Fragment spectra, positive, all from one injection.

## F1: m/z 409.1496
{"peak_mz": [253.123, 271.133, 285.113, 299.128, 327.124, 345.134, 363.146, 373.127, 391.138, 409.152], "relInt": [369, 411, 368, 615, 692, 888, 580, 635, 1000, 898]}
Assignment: Tentatively Eurycomanone, C=C1C(O)C2(O)OCC34C(CC5C(C)=CC(=O)C(O)C5(C)C23)OC(=O)C(O)C14O or a related isomer (C20H24O9, [M+H]+). Estimated probability 0.57. Retention 261 s.
Peak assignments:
409.152 precursor
391.138 C20H23O8+ loss of H2O
373.127 C20H21O7+ loss of 2 H2O
345.134 C19H21O6+ loss of CH2O2 + H2O
327.124 C19H19O5+ loss of CH6O4
299.128 C18H19O4+ loss of C2H6O5
285.113 C17H17O4+ loss of C3H8O5
271.133 C17H19O3+ loss of C3H6O6
253.123 C17H17O2+ loss of C3H8O7
Possible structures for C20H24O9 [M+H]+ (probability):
Eurycomanone, C=C1C(O)C2(O)OCC34C(CC5C(C)=CC(=O)C(O)C5(C)C23)OC(=O)C(O)C14O: 0.19
CC1C(=O)OC2C(O)C34C5CC(C(C)(C)C)C36CC(=O)OC6OC4(C(=O)O5)C12O: 0.09
CC1=CC(=O)C(O)C2(C)C1CC1OC(=O)C(O)C3(O)C(C)C4(O)C(=O)OCC13C42: 0.07
not listed: 0.65

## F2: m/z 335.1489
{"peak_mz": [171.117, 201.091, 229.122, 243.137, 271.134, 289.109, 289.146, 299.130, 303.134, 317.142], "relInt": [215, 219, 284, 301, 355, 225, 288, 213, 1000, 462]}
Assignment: Mass differences fit CH2O2 + H2O to 271.134. Low-mass fragments fit 171.117 C13H15+. Retention 271 s.

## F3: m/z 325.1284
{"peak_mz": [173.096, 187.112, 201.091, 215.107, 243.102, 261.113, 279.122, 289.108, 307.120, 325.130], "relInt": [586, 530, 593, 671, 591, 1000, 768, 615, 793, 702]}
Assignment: Likely formula C16H20O7 ([M+H]+, ion C16H21O7+). Estimated probability 0.84. Retention 263 s.
Peak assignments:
325.130 precursor
279.122 C15H19O5+ loss of CH2O2
261.113 C15H17O4+ loss of CH2O2 + H2O
243.102 C15H15O3+ loss of CH6O4
215.107 C14H15O2+ loss of C2H6O5
201.091 C13H13O2+ loss of C3H8O5
187.112 C13H15O+ loss of C3H6O6
173.096 C12H13O+ loss of C4H8O6

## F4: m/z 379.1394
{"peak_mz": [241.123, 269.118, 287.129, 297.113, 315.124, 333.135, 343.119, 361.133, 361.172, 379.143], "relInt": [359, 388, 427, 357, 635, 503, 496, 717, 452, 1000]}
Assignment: Ion formula C19H23O8+; adduct and structure open. Estimated probability 0.98. Retention 251 s.
Peak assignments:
379.143 precursor
297.113 C18H17O4+ loss of CH6O4
287.129 C17H19O4+ loss of C2H4O4
269.118 C17H17O3+ loss of C2H6O5
241.123 C16H17O2+ loss of C3H6O6

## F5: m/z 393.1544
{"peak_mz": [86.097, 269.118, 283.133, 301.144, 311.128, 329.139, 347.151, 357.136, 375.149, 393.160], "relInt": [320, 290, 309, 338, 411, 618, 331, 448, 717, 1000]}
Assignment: Mass differences fit CH2O2 + H2O to 329.139. Low-mass fragments fit 86.097 C5H12N+. Retention 260 s.

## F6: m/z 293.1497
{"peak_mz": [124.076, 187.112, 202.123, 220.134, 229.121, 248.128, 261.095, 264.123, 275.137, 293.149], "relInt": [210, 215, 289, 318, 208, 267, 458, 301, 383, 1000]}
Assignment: Ion formula C15H21N2O4+; adduct and structure open. This scan alone may not settle the call. Estimated probability 0.96. Retention 259 s.
Peak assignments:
293.149 precursor
264.123 C14H18NO4+ loss of CH3N
248.128 C14H18NO3+ loss of CH3NO
220.134 C13H18NO2+ loss of C2H3NO2
202.123 C13H16NO+ loss of C2H5NO3
187.112 C13H15O+ loss of C2H6N2O3
124.076 C7H10NO+ loss of C8H11NO3
Possible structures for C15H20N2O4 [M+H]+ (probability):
Epiderstatin, CC1CC(C)C(O)=NC1=CC(=O)CC1CC(=O)N=C(O)C1: 0.12
Bripiodionen, CC(C)C1OC(=C2C(=O)C(CC(N)=O)N=C2O)C=CC1C: 0.07
CC1CC(C)C(=O)C(C(=N)CC2CC(=O)NC(=O)C2)C1=O: 0.05
CC1(C)CC(=O)C(C(=N)CC2CC(=O)NC(=O)C2)=C(O)C1: 0.03
not listed: 0.73

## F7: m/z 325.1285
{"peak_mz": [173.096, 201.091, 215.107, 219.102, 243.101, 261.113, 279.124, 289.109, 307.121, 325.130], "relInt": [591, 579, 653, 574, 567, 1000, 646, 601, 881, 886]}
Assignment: Likely formula C16H20O7 ([M+H]+, ion C16H21O7+). Estimated probability 0.85. Retention 257 s.
Peak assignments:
325.130 precursor
261.113 C15H17O4+ loss of CH2O2 + H2O
243.101 C15H15O3+ loss of CH6O4
219.102 C13H15O3+ loss of C3H6O4
215.107 C14H15O2+ loss of C2H6O5
201.091 C13H13O2+ loss of C3H8O5
173.096 C12H13O+ loss of C4H8O6

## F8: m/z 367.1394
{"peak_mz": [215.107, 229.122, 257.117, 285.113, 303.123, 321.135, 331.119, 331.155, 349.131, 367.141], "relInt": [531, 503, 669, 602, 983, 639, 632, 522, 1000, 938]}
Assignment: Likely formula C18H22O8 ([M+H]+, ion C18H23O8+). Estimated probability 0.88. Retention 266 s.
Peak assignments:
367.141 precursor
331.119 C18H19O6+ loss of 2 H2O
303.123 C17H19O5+ loss of CH2O2 + H2O
285.113 C17H17O4+ loss of CH6O4
257.117 C16H17O3+ loss of C2H6O5
229.122 C15H17O2+ loss of C3H6O6
215.107 C14H15O2+ loss of C4H8O6

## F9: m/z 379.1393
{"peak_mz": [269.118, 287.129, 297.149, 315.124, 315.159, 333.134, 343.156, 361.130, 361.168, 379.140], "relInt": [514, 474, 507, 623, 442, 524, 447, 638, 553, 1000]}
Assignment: Ion formula C19H23O8+; adduct and structure open. Estimated probability 0.98. Retention 279 s.
Peak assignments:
379.140 precursor
333.134 C18H21O6+ loss of CH2O2
287.129 C17H19O4+ loss of C2H4O4
269.118 C17H17O3+ loss of C2H6O5

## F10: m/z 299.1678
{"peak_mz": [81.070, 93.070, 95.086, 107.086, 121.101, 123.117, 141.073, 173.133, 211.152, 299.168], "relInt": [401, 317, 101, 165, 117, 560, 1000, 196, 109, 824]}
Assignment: Best ion formula, uncertain: C16H27O3S+. This scan alone may not settle the call. Estimated probability 0.74. Retention 264 s.
Peak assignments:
299.168 precursor
211.152 C13H23S+ loss of C3H4O3
173.133 C13H17+ loss of C3H10O3S
141.073 C8H13S+ loss of C8H14O3
123.117 C9H15+ loss of C7H12O3S
121.101 C9H13+ loss of C7H14O3S
107.086 C8H11+ loss of C8H16O3S
95.086 C7H11+
93.070 C7H9+
81.070 C6H9+

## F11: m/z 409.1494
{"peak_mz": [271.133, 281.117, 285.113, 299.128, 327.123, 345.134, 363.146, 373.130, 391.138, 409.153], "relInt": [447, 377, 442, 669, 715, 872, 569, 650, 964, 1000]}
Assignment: Mass differences fit H2O to 391.138, CH2O2 + H2O to 345.134. Retention 268 s.

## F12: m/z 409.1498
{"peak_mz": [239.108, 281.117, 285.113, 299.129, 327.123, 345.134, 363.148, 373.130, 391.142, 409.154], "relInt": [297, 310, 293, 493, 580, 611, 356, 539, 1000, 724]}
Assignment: Mass differences fit 2 H2O to 373.130, CH2O2 + H2O to 345.134. Retention 249 s.

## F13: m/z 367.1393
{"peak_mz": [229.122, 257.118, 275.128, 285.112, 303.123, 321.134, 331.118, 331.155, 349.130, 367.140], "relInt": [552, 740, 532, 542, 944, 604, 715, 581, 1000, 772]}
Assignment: Likely formula C18H22O8 ([M+H]+, ion C18H23O8+). Estimated probability 0.89. Retention 278 s.
Peak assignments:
367.140 precursor
331.118 C18H19O6+ loss of 2 H2O
321.134 C17H21O6+ loss of CH2O2
303.123 C17H19O5+ loss of CH2O2 + H2O
285.112 C17H17O4+ loss of CH6O4
275.128 C16H19O4+ loss of C2H4O4
257.118 C16H17O3+ loss of C2H6O5
229.122 C15H17O2+ loss of C3H6O6

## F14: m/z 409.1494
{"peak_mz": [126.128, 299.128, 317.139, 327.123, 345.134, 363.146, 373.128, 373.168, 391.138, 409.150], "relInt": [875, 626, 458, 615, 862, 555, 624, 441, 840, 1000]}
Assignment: Likely formula C20H24O9 ([M+H]+, ion C20H25O9+). Estimated probability 0.91. Retention 280 s.
Peak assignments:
409.150 precursor
391.138 C20H23O8+ loss of H2O
373.128 C20H21O7+ loss of 2 H2O
345.134 C19H21O6+ loss of CH2O2 + H2O
327.123 C19H19O5+ loss of CH6O4
317.139 C18H21O5+ loss of C2H4O4
299.128 C18H19O4+ loss of C2H6O5

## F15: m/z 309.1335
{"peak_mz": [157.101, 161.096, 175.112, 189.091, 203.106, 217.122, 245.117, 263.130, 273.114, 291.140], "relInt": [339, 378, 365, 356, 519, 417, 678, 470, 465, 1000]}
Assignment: Likely formula C16H20O6 ([M+H]+, ion C16H21O6+). Estimated probability 0.84. Retention 263 s.
Peak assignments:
245.117 C15H17O3+ loss of CH2O2 + H2O
217.122 C14H17O2+ loss of C2H4O4
203.106 C13H15O2+ loss of C3H6O4
189.091 C12H13O2+ loss of C4H8O4
175.112 C12H15O+ loss of C4H6O5
161.096 C11H13O+ loss of C5H8O5
157.101 C12H13+ loss of C4H8O6
Possible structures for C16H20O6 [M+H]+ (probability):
Cornexistin, CC=C1CC2=C(C(=O)OC2=O)C(CCC)C(O)C(=O)CC1O: 0.35
not listed: 0.65

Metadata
Source given for the study: environmental samples
Mass spectrometer: Q Exactive
Study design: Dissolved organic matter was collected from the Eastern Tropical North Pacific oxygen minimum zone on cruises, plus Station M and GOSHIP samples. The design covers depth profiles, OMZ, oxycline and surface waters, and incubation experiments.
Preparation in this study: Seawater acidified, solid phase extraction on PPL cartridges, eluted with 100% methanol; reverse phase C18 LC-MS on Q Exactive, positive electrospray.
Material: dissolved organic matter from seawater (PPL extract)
Extract: solid phase extraction (PPL), methanol
Method: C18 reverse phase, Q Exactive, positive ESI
Project: Lab ETNP 2017 and 2018
